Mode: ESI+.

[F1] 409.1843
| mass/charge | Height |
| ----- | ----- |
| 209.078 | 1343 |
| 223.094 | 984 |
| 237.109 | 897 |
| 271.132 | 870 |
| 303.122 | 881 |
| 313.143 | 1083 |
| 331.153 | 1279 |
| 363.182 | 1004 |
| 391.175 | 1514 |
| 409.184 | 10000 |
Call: Likely formula C21H28O8 ([M+H]+, ion C21H29O8+). Estimated probability 0.93. It comes off at 5.8 min.
Fragment ions: 409.184 C21H29O8+ (precursor); 331.153 C19H23O5+ loss of C2H6O3; 313.143 C19H21O4+ loss of C2H8O4; 303.122 C17H19O5+; 271.132 C17H19O3+

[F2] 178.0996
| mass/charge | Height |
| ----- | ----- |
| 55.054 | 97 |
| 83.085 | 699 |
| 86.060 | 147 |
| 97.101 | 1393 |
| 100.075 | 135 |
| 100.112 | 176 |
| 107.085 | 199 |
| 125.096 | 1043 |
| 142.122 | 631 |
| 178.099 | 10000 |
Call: Tentatively 8-chlorooctanamide, NC(=O)CCCCCCCCl (C8H16ClNO, [M+H]+). Class: Fatty Acyls. Estimated probability 0.64. It comes off at 5.8 min.
Fragment ions: 178.099 C8H17ClNO+ (precursor); 142.122 C8H16NO+ loss of HCl; 100.112 C6H14N+ loss of C2H3ClO; 100.075 C5H10NO+ loss of C3H7Cl; 97.101 C7H13+ loss of CH4ClNO; 86.060 C4H8NO+ loss of C4H9Cl; 83.085 C6H11+ loss of C2H6ClNO; 55.054 C4H7+
Chance of each structure for C8H16ClNO [M+H]+: 8-chlorooctanamide, NC(=O)CCCCCCCCl 0.64; other 0.36

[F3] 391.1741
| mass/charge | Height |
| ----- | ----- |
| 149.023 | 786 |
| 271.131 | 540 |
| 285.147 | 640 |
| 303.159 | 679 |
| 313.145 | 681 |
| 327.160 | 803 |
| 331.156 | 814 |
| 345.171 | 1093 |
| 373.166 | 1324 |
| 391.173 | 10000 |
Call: Composition C21H27O7+; not identified further. This scan alone may not settle the call. It comes off at 5.9 min.

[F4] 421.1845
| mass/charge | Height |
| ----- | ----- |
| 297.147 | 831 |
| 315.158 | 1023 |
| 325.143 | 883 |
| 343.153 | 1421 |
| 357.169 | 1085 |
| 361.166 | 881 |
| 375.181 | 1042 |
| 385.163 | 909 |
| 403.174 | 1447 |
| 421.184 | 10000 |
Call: Likely formula C22H28O8 ([M+H]+, ion C22H29O8+). Estimated probability 0.88. It comes off at 5.9 min.
Fragment ions: 421.184 C22H29O8+ (precursor); 403.174 C22H27O7+ loss of H2O; 385.163 C22H25O6+ loss of 2 H2O; 343.153 C20H23O5+ loss of C2H6O3; 325.143 C20H21O4+ loss of C2H8O4; 315.158 C19H23O4+; 297.147 C19H21O3+

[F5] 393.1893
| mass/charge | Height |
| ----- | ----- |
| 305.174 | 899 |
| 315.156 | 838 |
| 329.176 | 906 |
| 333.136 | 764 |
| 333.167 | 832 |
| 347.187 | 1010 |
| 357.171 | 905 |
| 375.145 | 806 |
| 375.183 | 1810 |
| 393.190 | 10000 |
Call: Ion formula probably C21H29O7+. It comes off at 5.9 min.

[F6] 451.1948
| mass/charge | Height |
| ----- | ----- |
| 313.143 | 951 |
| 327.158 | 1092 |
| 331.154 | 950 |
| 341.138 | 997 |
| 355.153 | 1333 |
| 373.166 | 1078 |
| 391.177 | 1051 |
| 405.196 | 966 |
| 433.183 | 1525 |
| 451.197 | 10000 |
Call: Ion formula probably C23H31O9+. Estimated probability 0.89. It comes off at 6.0 min.
Fragment ions: 451.197 C23H31O9+ (precursor); 433.183 C23H29O8+ loss of H2O; 355.153 C21H23O5+ loss of C2H8O4; 341.138 C20H21O5+; 327.158 C20H23O4+; 313.143 C19H21O4+

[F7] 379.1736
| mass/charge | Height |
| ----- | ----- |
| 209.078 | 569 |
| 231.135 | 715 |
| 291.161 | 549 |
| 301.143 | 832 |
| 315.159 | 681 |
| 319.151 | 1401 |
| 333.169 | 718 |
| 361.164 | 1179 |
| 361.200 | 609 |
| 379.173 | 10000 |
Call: Likely formula C20H26O7 ([M+H]+, ion C20H27O7+). It comes off at 6.1 min.

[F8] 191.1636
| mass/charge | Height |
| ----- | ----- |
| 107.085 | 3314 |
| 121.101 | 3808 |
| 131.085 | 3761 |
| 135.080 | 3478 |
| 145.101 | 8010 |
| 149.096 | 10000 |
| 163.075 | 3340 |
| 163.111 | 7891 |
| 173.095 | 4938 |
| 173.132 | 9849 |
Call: Likely formula C10H22O3 ([M+H]+, ion C10H23O3+). It comes off at 6.2 min.

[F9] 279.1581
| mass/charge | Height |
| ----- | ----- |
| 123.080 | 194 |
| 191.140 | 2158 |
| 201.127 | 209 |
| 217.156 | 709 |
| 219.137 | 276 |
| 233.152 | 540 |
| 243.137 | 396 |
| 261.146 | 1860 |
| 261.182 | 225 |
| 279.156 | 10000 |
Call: Ion formula probably C16H23O4+. It comes off at 6.2 min.

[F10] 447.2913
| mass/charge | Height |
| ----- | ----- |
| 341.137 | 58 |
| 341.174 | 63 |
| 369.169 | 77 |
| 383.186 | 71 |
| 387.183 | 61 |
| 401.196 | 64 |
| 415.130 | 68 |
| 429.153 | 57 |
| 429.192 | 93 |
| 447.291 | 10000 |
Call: Composition C21H44NaO8+; not identified further. Another ion of the same compound would help confirm this. It comes off at 6.3 min.

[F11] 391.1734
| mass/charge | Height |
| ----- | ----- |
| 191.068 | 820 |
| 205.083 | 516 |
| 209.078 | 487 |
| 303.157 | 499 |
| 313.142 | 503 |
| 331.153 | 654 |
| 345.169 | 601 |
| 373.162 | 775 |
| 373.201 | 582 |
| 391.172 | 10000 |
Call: Likely formula C21H26O7 ([M+H]+, ion C21H27O7+). Estimated probability 0.90. It comes off at 6.5 min.
Fragment ions: 391.172 C21H27O7+ (precursor); 373.162 C21H25O6+ loss of H2O; 345.169 C20H25O5+ loss of CH2O2; 331.153 C19H23O5+ loss of C2H4O2; 313.142 C19H21O4+ loss of C2H6O3

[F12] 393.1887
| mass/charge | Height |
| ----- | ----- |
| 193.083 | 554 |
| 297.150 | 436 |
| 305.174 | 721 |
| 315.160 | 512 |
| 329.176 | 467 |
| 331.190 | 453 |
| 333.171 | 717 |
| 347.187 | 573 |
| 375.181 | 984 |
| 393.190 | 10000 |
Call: Composition C21H29O7+; not identified further. This scan alone may not settle the call. It comes off at 6.5 min.

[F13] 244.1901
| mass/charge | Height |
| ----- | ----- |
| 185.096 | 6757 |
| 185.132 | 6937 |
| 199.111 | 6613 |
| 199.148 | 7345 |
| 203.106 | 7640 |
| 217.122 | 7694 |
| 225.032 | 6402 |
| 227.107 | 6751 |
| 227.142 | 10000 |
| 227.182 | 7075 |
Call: Ion formula probably C13H26NO3+. Much of the strong signal is not assigned to this ion. It comes off at 6.5 min.

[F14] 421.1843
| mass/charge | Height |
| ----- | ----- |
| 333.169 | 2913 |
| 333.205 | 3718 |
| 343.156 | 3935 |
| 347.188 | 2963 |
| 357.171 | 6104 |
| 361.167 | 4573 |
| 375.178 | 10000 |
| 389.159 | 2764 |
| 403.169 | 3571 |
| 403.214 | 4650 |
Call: Losses from the precursor: CH2O2 to 375.178. It comes off at 6.6 min.

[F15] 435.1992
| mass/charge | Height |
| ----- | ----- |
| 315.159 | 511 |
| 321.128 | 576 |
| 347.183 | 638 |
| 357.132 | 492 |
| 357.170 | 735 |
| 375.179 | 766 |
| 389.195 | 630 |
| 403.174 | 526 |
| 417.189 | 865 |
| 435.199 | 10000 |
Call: Likely formula C23H30O8 ([M+H]+, ion C23H31O8+). Class: Prenol lipids. Estimated probability 0.84. It comes off at 6.6 min.
Fragment ions: 435.199 C23H31O8+ (precursor); 417.189 C23H29O7+ loss of H2O; 403.174 C22H27O7+ loss of CH4O; 389.195 C22H29O6+ loss of CH2O2; 375.179 C21H27O6+ loss of C2H4O2; 357.132 C20H21O6+ loss of C3H10O2; 347.183 C20H27O5+ loss of C3H4O3

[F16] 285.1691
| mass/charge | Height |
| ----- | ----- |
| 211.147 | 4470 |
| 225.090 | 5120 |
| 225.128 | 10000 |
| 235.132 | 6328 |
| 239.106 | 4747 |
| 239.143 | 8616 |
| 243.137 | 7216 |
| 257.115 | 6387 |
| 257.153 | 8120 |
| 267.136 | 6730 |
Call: Likely calcium adduct ion: CaC10H28N3O2Na+. Estimated probability 0.51. It comes off at 6.8 min.

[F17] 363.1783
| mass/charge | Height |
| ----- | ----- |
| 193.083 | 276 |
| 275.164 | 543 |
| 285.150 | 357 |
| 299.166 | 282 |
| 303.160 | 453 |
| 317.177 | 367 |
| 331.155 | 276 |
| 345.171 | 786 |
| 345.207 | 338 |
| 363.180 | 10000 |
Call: Ion formula probably C20H27O6+. This scan alone may not settle the call. It comes off at 6.9 min.

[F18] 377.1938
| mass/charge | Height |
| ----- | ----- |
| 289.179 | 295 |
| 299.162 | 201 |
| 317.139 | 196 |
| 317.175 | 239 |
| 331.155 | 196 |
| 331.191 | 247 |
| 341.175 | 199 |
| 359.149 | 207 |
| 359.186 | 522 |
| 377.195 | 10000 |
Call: Ion formula probably C21H29O6+. This scan alone may not settle the call. It comes off at 7.0 min.

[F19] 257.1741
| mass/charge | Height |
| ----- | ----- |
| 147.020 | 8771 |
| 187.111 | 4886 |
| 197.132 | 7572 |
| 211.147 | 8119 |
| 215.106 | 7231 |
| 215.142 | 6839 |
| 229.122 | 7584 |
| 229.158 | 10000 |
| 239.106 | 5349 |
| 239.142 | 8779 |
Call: Ion formula probably C14H25O4+. Another ion of the same compound would help confirm this. It comes off at 7.0 min.

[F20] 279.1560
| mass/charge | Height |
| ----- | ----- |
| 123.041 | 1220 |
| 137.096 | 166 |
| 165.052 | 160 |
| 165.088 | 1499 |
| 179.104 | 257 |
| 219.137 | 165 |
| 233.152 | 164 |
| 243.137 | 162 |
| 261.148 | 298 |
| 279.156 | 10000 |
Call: By mass alone: 137.096 C9H13O+. Tentative formulas, best first: C14H24NaO4+ 0.17. It comes off at 7.0 min.

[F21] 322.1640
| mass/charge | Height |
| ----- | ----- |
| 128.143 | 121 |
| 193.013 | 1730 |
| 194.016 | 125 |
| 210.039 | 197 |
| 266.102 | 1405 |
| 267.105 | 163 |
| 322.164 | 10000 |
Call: Likely formula C17H23NO5 ([M+H]+, ion C17H24NO5+). Estimated probability 0.79. It comes off at 7.1 min.
Fragment ions: 322.164 C17H24NO5+ (precursor); 266.102 C13H16NO5+ loss of C4H8; 210.039 C9H8NO5+; 193.013 C9H5O5+; 128.143 C8H18N+
Chance of each structure for C17H23NO5 [M+H]+: CCCCN(CCCC)C(=O)c1cc(C(=O)O)cc(C(=O)O)c1 (in silico) 0.16; other 0.84

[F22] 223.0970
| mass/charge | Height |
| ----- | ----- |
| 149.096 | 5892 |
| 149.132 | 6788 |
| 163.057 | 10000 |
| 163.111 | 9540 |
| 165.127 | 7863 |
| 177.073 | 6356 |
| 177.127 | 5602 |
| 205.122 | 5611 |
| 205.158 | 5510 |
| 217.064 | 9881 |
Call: Ion formula probably C12H15O4+. It comes off at 7.1 min.

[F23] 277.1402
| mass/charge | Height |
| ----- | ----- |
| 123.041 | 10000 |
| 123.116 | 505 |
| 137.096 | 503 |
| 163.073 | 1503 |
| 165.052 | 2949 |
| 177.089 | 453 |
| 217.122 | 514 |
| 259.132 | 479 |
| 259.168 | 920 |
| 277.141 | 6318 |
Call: Likely formula C14H22O4 ([M+Na]+, ion C14H22NaO4+). Estimated probability 0.79. It comes off at 7.3 min.
Fragment ions: 277.141 C14H22NaO4+ (precursor); 217.122 C14H17O2+ loss of H5NaO2; 177.089 C9H14NaO2+; 165.052 C7H10NaO3+; 163.073 C8H12NaO2+; 137.096 C9H13O+; 123.116 C9H15+; 123.041 C5H8NaO2+

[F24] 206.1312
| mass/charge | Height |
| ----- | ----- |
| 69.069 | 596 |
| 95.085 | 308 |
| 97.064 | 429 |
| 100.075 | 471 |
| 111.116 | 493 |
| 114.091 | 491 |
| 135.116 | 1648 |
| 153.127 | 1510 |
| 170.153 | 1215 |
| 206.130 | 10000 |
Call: Ion formula probably C10H21ClNO+. Estimated probability 0.80. It comes off at 7.6 min.
Fragment ions: 206.130 C10H21ClNO+ (precursor); 170.153 C10H20NO+ loss of HCl; 114.091 C6H12NO+ loss of C4H9Cl; 111.116 C8H15+ loss of C2H6ClNO; 100.075 C5H10NO+; 97.064 C6H9O+; 95.085 C7H11+; 69.069 C5H9+

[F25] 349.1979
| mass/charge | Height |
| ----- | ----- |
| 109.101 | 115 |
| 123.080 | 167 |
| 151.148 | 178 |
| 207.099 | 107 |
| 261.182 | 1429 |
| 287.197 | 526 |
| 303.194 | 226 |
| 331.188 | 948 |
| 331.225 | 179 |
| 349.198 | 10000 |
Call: Likely formula C18H30O5 ([M+Na]+, ion C18H30NaO5+). Estimated probability 0.73. It comes off at 7.7 min.
Fragment ions: 349.198 C18H30NaO5+ (precursor); 331.188 C18H28NaO4+ loss of H2O; 287.197 C17H28NaO2+ loss of CH2O3; 261.182 C15H26NaO2+ loss of C3H4O3; 207.099 C10H16NaO3+; 151.148 C11H19+; 123.080 C8H11O+; 109.101 C8H13+

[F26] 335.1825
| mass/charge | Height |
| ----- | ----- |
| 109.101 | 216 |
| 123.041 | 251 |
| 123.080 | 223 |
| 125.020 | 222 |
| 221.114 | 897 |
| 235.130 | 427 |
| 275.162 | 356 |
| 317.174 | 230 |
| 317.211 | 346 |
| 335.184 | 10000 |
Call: Losses from the precursor: C2H4O2 to 275.162. By mass alone: 123.080 C8H11O+, 109.101 C8H13+. It comes off at 7.8 min.

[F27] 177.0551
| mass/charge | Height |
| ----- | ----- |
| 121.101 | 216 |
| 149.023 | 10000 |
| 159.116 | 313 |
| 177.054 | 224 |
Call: Likely Monoethyl phthalate, CCOC(=O)c1ccccc1C(=O)O or a close isomer (C10H10O4, [M+H-H2O]+). Estimated probability 0.75. It comes off at 7.9 min.
Fragment ions: 177.054 C10H9O3+ (precursor); 149.023 C8H5O3+ loss of C2H4
Chance of each structure for C10H10O4 [M+H-H2O]+: Monoethyl phthalate, CCOC(=O)c1ccccc1C(=O)O 0.32; other 0.68

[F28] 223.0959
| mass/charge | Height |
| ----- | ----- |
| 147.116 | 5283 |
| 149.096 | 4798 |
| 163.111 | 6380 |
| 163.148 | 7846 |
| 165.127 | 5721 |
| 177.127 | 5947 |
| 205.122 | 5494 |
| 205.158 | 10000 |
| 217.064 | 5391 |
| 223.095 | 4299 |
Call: Composition C12H15O4+; not identified further. This scan alone may not settle the call. It comes off at 7.9 min.

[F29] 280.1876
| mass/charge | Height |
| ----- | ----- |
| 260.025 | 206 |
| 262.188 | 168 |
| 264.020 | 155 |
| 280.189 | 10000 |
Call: Composition C14H27NNaO3+; not identified further. Another ion of the same compound would help confirm this. It comes off at 8.1 min.

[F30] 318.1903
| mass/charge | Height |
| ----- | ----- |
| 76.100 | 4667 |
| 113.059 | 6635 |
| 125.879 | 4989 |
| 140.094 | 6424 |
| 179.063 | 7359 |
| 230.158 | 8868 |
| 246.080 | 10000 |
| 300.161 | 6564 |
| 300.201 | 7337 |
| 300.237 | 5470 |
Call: Ion formula probably C15H28NO6+. This scan alone may not settle the call. It comes off at 8.2 min.

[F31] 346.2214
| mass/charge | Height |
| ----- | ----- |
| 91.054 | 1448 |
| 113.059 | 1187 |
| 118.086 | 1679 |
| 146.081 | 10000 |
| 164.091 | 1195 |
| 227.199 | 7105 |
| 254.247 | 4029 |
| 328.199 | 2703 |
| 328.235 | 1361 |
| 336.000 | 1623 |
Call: Ion formula probably C17H32NO6+. This scan alone may not settle the call. Estimated probability 0.72. It comes off at 8.3 min.
Fragment ions: 227.199 C14H27O2+; 164.091 C6H14NO4+; 146.081 C6H12NO3+; 118.086 C5H12NO2+; 113.059 C6H9O2+; 91.054 C7H7+
Chance of each structure for C17H28O6 [M+NH4]+: C=CC(=O)OCCCOCC(C)(C)COCCCOC(=O)C=C 0.12; other 0.88

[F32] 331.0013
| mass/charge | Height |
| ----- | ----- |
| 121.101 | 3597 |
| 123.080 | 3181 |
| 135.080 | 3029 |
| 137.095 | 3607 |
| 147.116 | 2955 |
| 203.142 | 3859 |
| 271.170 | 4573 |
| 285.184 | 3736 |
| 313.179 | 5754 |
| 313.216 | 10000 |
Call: By mass alone: 123.080 C8H11O+, 121.101 C9H13+. It comes off at 8.3 min.

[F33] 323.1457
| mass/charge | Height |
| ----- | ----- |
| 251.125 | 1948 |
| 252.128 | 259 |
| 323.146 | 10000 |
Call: Ion formula probably C15H24NaO6+. Estimated probability 0.75. It comes off at 8.3 min.
Fragment ions: 323.146 C15H24NaO6+ (precursor); 251.125 C12H20NaO4+ loss of C3H4O2

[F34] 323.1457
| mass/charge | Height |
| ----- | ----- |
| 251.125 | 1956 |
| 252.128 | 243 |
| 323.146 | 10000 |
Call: Ion formula probably C15H24NaO6+. Estimated probability 0.75. It comes off at 8.3 min.
Fragment ions: 323.146 C15H24NaO6+ (precursor); 251.125 C12H20NaO4+ loss of C3H4O2

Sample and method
Source given for the study: environmental samples
Acquired on: Q Exactive
Material: deep seawater dissolved organic matter
Setting: GOSHIP cruise, Pacific, deep water (>500 m)
Dataset: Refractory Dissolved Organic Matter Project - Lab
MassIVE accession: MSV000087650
